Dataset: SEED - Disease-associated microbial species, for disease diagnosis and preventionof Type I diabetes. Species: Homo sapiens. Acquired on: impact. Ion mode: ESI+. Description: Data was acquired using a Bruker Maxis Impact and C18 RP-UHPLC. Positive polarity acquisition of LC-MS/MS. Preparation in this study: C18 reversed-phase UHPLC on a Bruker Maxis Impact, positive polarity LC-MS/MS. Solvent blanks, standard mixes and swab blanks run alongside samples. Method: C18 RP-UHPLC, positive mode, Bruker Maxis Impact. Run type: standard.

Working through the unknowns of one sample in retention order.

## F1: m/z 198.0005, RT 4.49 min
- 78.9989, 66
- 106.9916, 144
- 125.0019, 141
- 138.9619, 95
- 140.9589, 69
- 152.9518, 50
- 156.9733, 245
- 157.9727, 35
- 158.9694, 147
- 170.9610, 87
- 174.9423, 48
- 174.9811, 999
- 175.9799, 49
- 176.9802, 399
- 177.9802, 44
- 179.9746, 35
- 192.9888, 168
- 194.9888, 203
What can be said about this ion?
Reads as inorganic or metal-containing ion. Confidence 0.80.

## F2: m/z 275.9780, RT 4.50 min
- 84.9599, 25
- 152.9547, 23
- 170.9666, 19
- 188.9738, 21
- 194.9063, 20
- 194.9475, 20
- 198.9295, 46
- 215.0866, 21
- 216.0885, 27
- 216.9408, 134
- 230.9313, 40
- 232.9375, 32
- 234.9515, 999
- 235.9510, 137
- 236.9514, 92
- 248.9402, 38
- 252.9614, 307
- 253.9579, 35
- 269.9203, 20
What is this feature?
Reads as inorganic or metal-containing ion. Confidence 0.80.

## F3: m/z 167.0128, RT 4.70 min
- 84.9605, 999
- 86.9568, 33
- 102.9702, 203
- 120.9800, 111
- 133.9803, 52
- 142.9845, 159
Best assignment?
Reads as inorganic or metal-containing ion. Confidence 0.80.

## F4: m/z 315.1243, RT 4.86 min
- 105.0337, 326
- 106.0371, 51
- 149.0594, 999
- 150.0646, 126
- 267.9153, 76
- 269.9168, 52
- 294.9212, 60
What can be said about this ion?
[M+H]+ of C18H18O5; probably Diethylene glycol dibenzoate, O=C(OCCOCCOC(=O)c1ccccc1)c1ccccc1 or a near isomer. Confidence 0.89.
Assigned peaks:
105.0337 = C7H5O+
149.0594 = C9H9O2+
Possible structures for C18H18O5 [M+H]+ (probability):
Diethylene glycol dibenzoate, O=C(OCCOCCOC(=O)c1ccccc1)c1ccccc1, p=0.44
other, p=0.56

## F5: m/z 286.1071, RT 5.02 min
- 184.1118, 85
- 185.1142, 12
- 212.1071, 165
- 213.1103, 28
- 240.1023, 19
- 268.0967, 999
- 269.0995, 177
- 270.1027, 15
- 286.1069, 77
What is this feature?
Likely Coumarin 343, O=C(O)c1cc2cc3c4c(c2oc1=O)CCCN4CCC3 (C16H15NO4, [M+H]+). Likely class: Coumarins and derivatives. Confidence 0.82.
Assigned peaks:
184.1118 = C13H14N+
212.1071 = C14H14NO+
268.0967 = C16H14NO3+
286.1069 = C16H16NO4+ (precursor)
Possible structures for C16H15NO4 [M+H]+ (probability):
Coumarin 343, O=C(O)c1cc2cc3c4c(c2oc1=O)CCCN4CCC3, p=0.82
other, p=0.18

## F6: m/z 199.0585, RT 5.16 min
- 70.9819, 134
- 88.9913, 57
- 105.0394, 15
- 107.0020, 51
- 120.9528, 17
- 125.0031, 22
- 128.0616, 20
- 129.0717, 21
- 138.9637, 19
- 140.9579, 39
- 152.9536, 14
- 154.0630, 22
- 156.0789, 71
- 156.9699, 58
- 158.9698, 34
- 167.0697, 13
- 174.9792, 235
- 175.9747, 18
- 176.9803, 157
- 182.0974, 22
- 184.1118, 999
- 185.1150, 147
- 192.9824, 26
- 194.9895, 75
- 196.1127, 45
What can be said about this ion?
Likely calcium adduct ion: CaC7H15N2S+. Confidence 0.57.

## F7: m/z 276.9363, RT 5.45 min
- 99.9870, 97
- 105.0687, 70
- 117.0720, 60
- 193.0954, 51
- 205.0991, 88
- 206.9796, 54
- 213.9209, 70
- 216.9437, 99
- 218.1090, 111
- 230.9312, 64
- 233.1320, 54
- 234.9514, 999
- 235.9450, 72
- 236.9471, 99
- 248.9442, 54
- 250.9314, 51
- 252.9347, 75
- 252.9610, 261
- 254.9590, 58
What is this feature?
Reads as inorganic or metal-containing ion. Confidence 0.80.

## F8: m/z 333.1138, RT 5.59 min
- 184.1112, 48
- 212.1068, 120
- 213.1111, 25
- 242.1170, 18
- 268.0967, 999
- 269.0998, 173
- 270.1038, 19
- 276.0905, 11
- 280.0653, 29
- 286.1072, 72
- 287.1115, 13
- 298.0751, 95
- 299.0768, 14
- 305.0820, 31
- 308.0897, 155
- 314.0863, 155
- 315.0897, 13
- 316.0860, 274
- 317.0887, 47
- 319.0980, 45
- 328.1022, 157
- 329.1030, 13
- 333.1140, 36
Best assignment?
Reads as metal adduct ion. Confidence 0.62.

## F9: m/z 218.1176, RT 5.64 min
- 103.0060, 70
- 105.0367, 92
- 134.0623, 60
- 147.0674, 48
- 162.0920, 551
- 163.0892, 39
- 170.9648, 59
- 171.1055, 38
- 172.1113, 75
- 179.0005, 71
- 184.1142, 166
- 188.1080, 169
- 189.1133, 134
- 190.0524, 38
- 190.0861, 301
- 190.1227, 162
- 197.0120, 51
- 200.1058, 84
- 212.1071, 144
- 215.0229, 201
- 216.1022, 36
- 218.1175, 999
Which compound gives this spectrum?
Ion C13H16NO2+, likely [M+H]+ of C13H15NO2; structure open. Confidence 0.73.
Assigned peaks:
162.0920 = C10H12NO+
172.1113 = C12H14N+
188.1080 = C12H14NO+
190.0861 = C11H12NO2+
190.1227 = C12H16NO+
200.1058 = C13H14NO+
218.1175 = C13H16NO2+ (precursor)

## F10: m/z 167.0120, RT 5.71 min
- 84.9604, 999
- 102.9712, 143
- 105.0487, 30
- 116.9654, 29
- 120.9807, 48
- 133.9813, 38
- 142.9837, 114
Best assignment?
Reads as inorganic or metal-containing ion. Confidence 0.80.

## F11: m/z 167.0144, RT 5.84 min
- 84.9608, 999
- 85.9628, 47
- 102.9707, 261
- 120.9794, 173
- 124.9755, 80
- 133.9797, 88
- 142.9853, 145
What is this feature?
Reads as inorganic or metal-containing ion. Confidence 0.80.

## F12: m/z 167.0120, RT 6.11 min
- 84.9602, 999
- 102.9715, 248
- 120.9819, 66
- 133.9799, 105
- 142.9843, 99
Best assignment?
Reads as inorganic or metal-containing ion. Confidence 0.80.

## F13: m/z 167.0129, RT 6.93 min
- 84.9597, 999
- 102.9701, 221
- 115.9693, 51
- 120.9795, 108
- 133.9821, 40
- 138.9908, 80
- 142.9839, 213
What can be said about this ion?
Reads as inorganic or metal-containing ion. Confidence 0.80.

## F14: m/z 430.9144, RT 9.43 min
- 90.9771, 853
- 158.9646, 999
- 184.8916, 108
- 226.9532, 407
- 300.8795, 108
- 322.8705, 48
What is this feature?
Reads as inorganic or metal-containing ion. Confidence 0.80.

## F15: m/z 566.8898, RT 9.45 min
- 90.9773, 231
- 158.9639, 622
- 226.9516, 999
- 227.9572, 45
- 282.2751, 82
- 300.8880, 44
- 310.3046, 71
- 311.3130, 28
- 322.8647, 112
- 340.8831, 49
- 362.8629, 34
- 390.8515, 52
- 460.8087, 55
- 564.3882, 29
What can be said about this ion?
Reads as inorganic or metal-containing ion. Confidence 0.80.

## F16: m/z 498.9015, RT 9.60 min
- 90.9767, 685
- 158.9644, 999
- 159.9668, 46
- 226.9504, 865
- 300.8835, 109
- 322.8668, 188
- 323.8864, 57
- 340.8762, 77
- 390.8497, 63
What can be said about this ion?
Likely salt cluster ion: C7H3O10F6Na6+. Confidence 0.96.

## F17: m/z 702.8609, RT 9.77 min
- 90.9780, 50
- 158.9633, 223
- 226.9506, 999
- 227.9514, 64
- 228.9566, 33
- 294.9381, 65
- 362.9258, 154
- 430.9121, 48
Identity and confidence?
Likely salt cluster ion: C7H14O21P2Na9+. Confidence 0.82.

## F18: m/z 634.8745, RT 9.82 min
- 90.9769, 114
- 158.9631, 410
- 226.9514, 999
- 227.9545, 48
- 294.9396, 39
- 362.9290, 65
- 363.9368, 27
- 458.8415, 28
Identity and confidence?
Reads as inorganic or metal-containing ion. Confidence 0.80.

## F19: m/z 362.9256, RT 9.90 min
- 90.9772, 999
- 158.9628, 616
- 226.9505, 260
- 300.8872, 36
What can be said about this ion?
Reads as inorganic or metal-containing ion. Confidence 0.80.
